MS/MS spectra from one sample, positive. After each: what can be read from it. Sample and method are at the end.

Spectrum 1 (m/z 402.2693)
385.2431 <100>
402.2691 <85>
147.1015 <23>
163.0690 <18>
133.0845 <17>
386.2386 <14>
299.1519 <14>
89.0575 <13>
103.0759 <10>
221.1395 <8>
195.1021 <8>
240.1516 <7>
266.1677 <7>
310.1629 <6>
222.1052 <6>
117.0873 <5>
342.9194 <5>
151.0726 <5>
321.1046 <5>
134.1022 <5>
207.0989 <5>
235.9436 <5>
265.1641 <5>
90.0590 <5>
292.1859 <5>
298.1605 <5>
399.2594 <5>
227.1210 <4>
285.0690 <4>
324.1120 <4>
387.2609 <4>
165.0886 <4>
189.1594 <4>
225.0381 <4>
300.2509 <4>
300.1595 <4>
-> Ion formula C17H40NO9+; adduct and structure open. A better scan would help confirm this. tR 226 s.

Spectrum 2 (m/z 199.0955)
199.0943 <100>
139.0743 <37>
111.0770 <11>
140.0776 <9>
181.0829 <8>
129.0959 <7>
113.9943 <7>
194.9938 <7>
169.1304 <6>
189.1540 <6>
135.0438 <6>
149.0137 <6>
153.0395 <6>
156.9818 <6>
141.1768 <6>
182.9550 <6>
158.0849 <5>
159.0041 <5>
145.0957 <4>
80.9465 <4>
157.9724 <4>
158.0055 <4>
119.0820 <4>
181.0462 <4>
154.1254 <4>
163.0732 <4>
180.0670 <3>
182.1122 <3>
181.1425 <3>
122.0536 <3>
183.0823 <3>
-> Ion formula probably C10H15O4+. tR 218 s.

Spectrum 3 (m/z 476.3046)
476.3053 <100> "precursor"
459.2770 <81> "C20H43O11+ (NH3 lost)"
89.0575 <34>
460.2816 <24>
133.0843 <23> "C6H13O3+ (piece *CCOCCOCCO)"
267.1200 <10>
397.8256 <8>
461.2855 <8>
353.2101 <7>
134.0880 <7>
308.7637 <7>
461.1163 <6>
362.9467 <6>
174.1368 <6>
285.1351 <6>
238.1014 <6>
416.2572 <6>
441.9512 <5>
386.8835 <5>
246.9897 <5>
223.1019 <5>
309.1885 <5>
295.1440 <4>
328.8697 <4>
396.2402 <4>
462.2510 <4>
295.9283 <4>
464.0372 <4>
424.2354 <4>
221.1373 <4> "C10H21O5+ (piece *CCOCCOCCOCCOCCO)"
458.2116 <4>
177.1108 <3> "C8H17O4+ (piece *CCOCCOCCOCCO)"
415.2251 <3>
425.1093 <3>
441.2639 <3>
474.1544 <3>
-> [M+NH4]+ of C20H42O11, probably decaethylene glycol, OCCOCCOCCOCCOCCOCCOCCOCCOCCOCCO. Estimated probability 0.89. tR 222 s.
Ranked candidates for C20H42O11 [M+NH4]+: decaethylene glycol, OCCOCCOCCOCCOCCOCCOCCOCCOCCOCCO, p=89% | none of these, p=11%

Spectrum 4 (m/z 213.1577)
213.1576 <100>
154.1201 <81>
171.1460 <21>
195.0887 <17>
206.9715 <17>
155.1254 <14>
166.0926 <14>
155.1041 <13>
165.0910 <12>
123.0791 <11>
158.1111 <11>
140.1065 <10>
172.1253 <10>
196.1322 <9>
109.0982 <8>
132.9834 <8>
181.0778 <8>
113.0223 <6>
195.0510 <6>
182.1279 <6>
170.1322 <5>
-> Losses from the precursor: C2H2O to 171.1460. Fragments with one fitting formula: 140.1065 C8H14NO+. No confident formula. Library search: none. tR 218 s.

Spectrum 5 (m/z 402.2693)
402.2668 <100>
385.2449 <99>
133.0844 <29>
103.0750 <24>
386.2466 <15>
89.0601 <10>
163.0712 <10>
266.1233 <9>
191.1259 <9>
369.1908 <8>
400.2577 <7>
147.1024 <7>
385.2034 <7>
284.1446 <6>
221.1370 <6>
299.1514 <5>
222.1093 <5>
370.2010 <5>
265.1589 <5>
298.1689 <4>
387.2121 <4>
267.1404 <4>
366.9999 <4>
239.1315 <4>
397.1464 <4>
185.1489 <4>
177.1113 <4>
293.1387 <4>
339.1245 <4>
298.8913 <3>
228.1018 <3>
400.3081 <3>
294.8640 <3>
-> Ion formula C17H40NO9+; adduct and structure open. A better scan would help confirm this. tR 227 s.

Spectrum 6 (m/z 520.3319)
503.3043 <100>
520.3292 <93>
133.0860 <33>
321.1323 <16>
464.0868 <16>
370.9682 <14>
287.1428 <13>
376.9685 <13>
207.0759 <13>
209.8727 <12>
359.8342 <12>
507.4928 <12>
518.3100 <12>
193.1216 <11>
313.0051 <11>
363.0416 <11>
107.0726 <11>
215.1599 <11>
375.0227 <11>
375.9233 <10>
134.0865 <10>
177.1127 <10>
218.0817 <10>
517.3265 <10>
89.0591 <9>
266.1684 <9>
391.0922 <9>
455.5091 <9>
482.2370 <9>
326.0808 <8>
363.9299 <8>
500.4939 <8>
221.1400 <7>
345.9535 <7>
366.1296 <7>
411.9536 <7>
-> [M+NH4]+ of C22H46O12, probably undecaethylene glycol, OCCOCCOCCOCCOCCOCCOCCOCCOCCOCCOCCO. tR 229 s.

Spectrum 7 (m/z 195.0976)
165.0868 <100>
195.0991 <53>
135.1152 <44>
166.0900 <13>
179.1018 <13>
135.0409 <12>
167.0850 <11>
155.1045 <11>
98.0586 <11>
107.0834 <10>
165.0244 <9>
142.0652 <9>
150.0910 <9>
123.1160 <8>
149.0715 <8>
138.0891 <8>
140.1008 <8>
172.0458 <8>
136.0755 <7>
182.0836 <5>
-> Losses from the precursor: CH2O to 165.0868. Fragments with one fitting formula: 123.1160 C9H15+. No confident formula. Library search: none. tR 214 s.

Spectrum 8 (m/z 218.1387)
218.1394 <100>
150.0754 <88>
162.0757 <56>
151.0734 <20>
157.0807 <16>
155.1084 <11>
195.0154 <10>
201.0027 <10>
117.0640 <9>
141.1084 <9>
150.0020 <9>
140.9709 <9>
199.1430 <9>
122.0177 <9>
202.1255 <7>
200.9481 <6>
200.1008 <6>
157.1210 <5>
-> Losses from the precursor: C4H8 to 162.0757, C5H8 to 150.0754. Fragments with one fitting formula: 157.1210 C9H17O2+. No confident formula. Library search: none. tR 222 s.

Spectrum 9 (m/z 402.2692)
402.2692 <100> "precursor"
385.2400 <70> "C17H37O9+ (NH3 lost)"
133.0834 <23>
386.2473 <19>
103.0745 <14> "C5H11O2+ (piece *CCOCCOC)"
147.1012 <12> "C7H15O3+ (piece *CCOCCOCCOC)"
177.1076 <8>
163.0697 <6>
195.0980 <5>
266.1303 <5>
207.1018 <5>
267.1233 <5>
89.0594 <5> "C4H9O2+"
298.1683 <4>
369.1989 <4>
297.1990 <4>
148.1049 <4>
199.0932 <4>
225.1053 <4>
387.2520 <4>
341.2153 <3> "C15H33O8+ (C2H7NO lost)"
279.1825 <3>
151.0707 <3>
309.1951 <3>
383.1773 <3>
274.1368 <3>
218.1030 <3>
194.0798 <2>
235.1475 <2>
88.9753 <2>
251.1244 <2>
299.1531 <2>
370.6974 <2>
388.2182 <2>
-> [M+NH4]+ of C17H36O9, probably COCCOCCOCCOCCOCCOCCOCCOCCO. Class: Organooxygen compounds. A better scan would help confirm this. Estimated probability 0.72. tR 226 s.
Ranked candidates for C17H36O9 [M+NH4]+: COCCOCCOCCOCCOCCOCCOCCOCCO, p=72% | none of these, p=28%

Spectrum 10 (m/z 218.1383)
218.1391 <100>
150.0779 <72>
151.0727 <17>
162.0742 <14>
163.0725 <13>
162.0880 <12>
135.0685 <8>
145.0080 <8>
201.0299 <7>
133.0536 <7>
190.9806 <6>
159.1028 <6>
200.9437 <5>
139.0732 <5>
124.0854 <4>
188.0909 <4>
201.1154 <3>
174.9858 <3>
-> Losses from the precursor: C4H8 to 162.0742. Fragments with one fitting formula: 124.0854 C6H10N3+. No confident formula. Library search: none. tR 223 s.

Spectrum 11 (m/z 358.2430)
341.2150 <100> "C15H33O8+ (NH3 lost)"
358.2411 <54> "precursor"
89.0579 <21>
147.1003 <17> "C7H15O3+"
177.1068 <15>
342.2151 <15>
133.0843 <14> "C6H13O3+"
163.0688 <13>
328.1713 <10>
343.2113 <10>
266.1300 <10>
257.1319 <9>
356.2237 <9>
103.0746 <9> "C5H11O2+"
207.1053 <7>
197.0159 <6>
283.1694 <6>
183.0925 <6>
186.1252 <6>
131.1153 <5>
178.1105 <5>
181.0789 <5>
192.1379 <5> "C12H18NO+"
235.0892 <5>
268.1198 <5>
231.1109 <5>
339.1802 <5>
221.1412 <5>
329.1630 <5>
228.1794 <4>
301.0181 <4>
320.1350 <4>
356.1589 <4>
133.0639 <4> "C9H9O+"
198.8541 <4>
258.1363 <4>
-> Ion C15H36NO8+, likely [M+NH4]+ of C15H32O8; structure open. Class: Organooxygen compounds. A better scan would help confirm this. Estimated probability 0.92. tR 217 s.
Ranked candidates for C15H32O8 [M+NH4]+: COCCOCCOCCOCCOCCOCCOCCO, p=40% | OCCCOCCOCCOCCOCCOCCOCCO, p=22% | CC(O)COCCOCCOCCOCCOCCOCCO, p=3% | none of these, p=35%

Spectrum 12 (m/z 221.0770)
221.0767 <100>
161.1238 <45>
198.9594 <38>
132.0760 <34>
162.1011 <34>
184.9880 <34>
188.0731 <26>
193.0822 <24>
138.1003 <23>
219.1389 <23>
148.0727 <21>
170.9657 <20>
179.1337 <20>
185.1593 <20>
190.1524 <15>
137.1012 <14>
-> Ion formula probably C10H14NaO4+. A better scan would help confirm this. tR 229 s.

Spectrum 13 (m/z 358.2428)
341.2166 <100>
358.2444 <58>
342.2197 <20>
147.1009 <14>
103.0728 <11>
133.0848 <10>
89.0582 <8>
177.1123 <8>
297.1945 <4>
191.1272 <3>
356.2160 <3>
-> Fragments with one fitting formula: 147.1009 C7H15O3+, 133.0848 C6H13O3+. No confident formula. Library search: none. tR 216 s.

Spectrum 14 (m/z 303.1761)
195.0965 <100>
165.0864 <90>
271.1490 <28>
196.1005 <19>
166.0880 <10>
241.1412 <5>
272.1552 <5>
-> Ion formula probably C11H23N6O4+. A better scan would help confirm this. tR 214 s.

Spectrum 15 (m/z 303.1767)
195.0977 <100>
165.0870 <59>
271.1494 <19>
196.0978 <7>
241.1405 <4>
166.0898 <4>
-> Ion formula C11H23N6O4+; adduct and structure open. tR 225 s.

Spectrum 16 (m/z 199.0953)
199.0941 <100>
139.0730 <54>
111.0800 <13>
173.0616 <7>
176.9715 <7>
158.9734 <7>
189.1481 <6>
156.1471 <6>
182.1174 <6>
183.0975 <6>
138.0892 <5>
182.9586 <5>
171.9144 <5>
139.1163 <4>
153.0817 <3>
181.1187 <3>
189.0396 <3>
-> Ion formula C10H15O4+; adduct and structure open. A better scan would help confirm this. tR 220 s.

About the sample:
Study organism: Sediment community
Mass spectrometer: maXis
Sample metadata: material: sediment extract; method: maXis
Data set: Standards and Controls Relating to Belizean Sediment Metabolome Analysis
Keywords: Sediment metabolome
Accession: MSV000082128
